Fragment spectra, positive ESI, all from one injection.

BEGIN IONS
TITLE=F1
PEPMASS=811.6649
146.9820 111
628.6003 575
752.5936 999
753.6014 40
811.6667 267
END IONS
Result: Likely the lipid SM 40:0;O2 (C45H93N2O6P, [M+Na]+). (p = 0.77). tR 1413 s.
Annotated peaks: 811.6667 C45H93N2NaO6P+ (precursor); 752.5936 C42H84NNaO6P+ (loss of C3H9N); 146.9820 C2H5NaO4P+

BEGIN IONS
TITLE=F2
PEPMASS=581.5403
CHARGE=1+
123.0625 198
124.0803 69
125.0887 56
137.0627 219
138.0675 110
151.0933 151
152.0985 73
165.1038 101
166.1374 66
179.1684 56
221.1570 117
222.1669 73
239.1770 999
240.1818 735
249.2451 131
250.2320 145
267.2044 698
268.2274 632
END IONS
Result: Ion formula probably C37H71O4+. What was isolated is the M+2 isotope of that ion. tR 1446 s.

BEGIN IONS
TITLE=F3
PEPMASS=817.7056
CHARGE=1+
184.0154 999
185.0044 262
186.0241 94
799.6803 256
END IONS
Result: Tentatively the lipid SM 42:1;O2 (C47H95N2O6P, [M+H]+). What was isolated is the M+2 isotope of that ion. (p = 0.66). tR 1448 s.

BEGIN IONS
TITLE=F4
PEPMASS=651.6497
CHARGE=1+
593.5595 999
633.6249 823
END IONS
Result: Reads as inorganic or metal-containing ion. (p = 0.65). tR 1433 s.

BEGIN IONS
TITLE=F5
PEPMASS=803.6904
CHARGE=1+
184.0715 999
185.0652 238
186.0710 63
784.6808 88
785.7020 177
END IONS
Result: Ion formula probably C46H94N2O6P+. What was isolated is the M+2 isotope of that ion. tR 1423 s.

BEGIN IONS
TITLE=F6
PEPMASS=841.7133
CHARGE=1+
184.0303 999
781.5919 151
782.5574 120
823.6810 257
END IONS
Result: Likely the lipid SM 44:2;O2 (C49H97N2O6P, [M+H]+). A better scan would help confirm this. (p = 0.76). tR 1452 s.
Annotated peaks: 823.6810 C49H94NO6P+•

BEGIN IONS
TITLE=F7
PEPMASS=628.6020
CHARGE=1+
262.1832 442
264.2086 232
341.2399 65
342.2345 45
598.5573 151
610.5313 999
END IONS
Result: Ion formula C42H78NO2+; adduct and structure open. A better scan would help confirm this. Much of the strong signal is not assigned to this ion. tR 1416 s.

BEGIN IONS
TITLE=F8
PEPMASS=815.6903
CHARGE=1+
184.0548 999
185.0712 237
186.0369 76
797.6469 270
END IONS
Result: Ion formula probably C47H94N2O6P+. What was isolated is the M+2 isotope of that ion. tR 1402 s.

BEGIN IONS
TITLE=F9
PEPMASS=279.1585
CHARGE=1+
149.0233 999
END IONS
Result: C16H23O4+; most likely C16H22O4 as [M+H]+. No structure assigned. Class: Benzene and substituted derivatives. (p = 0.85). tR 1455 s.
Chance of each structure for C16H22O4 [M+H]+: Diisobutyl phthalate, CC(C)COC(=O)c1ccccc1C(=O)OCC(C)C 0.12; Dibutyl phthalate, CCCCOC(=O)c1ccccc1C(=O)OCCCC 0.10; Octyl hydrogen phthalate, CCCCCCCCOC(=O)c1ccccc1C(=O)O 0.08; not listed 0.70
Annotated peaks: 149.0233 C8H5O3+ (loss of C8H18O)

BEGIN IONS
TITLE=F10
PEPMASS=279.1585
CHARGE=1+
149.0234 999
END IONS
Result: C16H23O4+; most likely C16H22O4 as [M+H]+. No structure assigned. (p = 0.89). tR 1426 s.
Chance of each structure for C16H22O4 [M+H]+: Diisobutyl phthalate, CC(C)COC(=O)c1ccccc1C(=O)OCC(C)C 0.29; Dibutyl phthalate, CCCCOC(=O)c1ccccc1C(=O)OCCCC 0.06; Octyl hydrogen phthalate, CCCCCCCCOC(=O)c1ccccc1C(=O)O 0.05; MEHP, CCCCC(CC)COC(=O)c1ccccc1C(=O)O 0.05; not listed 0.55
Annotated peaks: 149.0234 C8H5O3+ (loss of C8H18O)

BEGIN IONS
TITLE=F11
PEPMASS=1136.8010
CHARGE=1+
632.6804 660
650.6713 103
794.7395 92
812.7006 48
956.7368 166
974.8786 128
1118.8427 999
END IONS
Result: Ion formula probably C60H114NO18+. A better scan would help confirm this. Much of the strong signal is not assigned to this ion. tR 1420 s.

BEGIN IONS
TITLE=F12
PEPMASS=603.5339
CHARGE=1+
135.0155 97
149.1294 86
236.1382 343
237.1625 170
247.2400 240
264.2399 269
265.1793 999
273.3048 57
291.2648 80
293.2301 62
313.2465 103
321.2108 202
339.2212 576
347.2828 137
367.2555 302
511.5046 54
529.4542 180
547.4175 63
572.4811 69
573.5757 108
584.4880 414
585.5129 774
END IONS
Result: Ion formula probably C39H71O4+. Much of the strong signal is not assigned to this ion. tR 1403 s.

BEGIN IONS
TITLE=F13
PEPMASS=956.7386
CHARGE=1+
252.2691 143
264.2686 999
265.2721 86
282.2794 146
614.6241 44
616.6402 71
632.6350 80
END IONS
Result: Tentatively the lipid Hex2Cer 42:1;O2 (C54H103NO13, [M+H-H2O]+). (p = 0.67). tR 1435 s.
Annotated peaks: 632.6350 C42H82NO2+; 616.6402 C42H82NO+; 614.6241 C42H80NO+; 282.2794 C18H36NO+; 264.2686 C18H34N+; 252.2691 C17H34N+

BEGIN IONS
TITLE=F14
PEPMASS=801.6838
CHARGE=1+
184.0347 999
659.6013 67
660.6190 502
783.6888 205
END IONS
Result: Ion formula C46H94N2O6P+; adduct and structure open. A better scan would help confirm this. Much of the strong signal is not assigned to this ion. tR 1409 s.

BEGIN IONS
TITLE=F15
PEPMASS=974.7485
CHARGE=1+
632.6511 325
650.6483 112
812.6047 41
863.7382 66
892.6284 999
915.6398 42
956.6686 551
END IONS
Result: Ion formula probably C54H104NO13+. A better scan would help confirm this. Much of the strong signal is not assigned to this ion. tR 1444 s.

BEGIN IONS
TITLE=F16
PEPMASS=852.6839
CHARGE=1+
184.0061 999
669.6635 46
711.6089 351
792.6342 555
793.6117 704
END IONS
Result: Ion formula probably C50H95NO7P+. A better scan would help confirm this. tR 1435 s.

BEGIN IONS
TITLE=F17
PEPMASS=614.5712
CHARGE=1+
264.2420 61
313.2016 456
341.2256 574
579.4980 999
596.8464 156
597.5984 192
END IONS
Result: Ion formula probably C37H76NO5+. Much of the strong signal is not assigned to this ion. tR 1445 s.

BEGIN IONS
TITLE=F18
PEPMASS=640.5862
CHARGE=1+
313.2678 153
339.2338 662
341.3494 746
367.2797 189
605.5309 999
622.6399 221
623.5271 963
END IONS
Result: Ion formula probably C39H78NO5+. A better scan would help confirm this. Much of the strong signal is not assigned to this ion. tR 1450 s.

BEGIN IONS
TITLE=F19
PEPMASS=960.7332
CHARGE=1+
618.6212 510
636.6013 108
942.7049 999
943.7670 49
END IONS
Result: Ion formula probably C53H102NO13+. tR 1411 s.

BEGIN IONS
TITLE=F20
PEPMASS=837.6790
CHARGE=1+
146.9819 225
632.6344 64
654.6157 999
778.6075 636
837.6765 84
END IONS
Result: Likely the lipid SM 42:1;O2 (C47H95N2O6P, [M+Na]+). (p = 0.87). tR 1418 s.
Annotated peaks: 837.6765 C47H95N2NaO6P+ (precursor); 778.6075 C44H86NNaO6P+ (loss of C3H9N); 146.9819 C2H5NaO4P+

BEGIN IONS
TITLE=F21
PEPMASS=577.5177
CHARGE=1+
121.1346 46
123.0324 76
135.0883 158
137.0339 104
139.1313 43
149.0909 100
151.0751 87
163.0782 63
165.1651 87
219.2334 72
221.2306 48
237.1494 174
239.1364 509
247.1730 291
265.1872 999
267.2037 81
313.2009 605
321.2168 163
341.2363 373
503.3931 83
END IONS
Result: Ion formula C37H69O4+; adduct and structure open. A better scan would help confirm this. tR 1398 s.

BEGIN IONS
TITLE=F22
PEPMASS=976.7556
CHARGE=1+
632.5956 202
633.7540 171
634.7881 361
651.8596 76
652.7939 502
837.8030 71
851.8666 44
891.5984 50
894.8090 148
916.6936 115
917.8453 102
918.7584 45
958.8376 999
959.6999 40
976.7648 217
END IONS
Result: Ion formula probably C54H104NO13+. What was isolated is the M+2 isotope of that ion. tR 1438 s.

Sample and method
Species: Homo sapiens
Instrument: LTQ Orbitrap Velos
Study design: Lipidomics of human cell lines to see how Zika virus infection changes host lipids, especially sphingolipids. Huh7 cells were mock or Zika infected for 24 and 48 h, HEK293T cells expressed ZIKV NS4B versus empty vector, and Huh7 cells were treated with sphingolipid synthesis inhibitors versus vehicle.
Method: positive ion mode lipidomics, LC-MS/MS
Strain: Huh7 cell line
Treatment: mock infection
Time: 48 h post infection
Material: cultured cells (lipid extract)
Title: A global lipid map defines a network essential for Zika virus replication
Tags: lipidomics, Zika virus
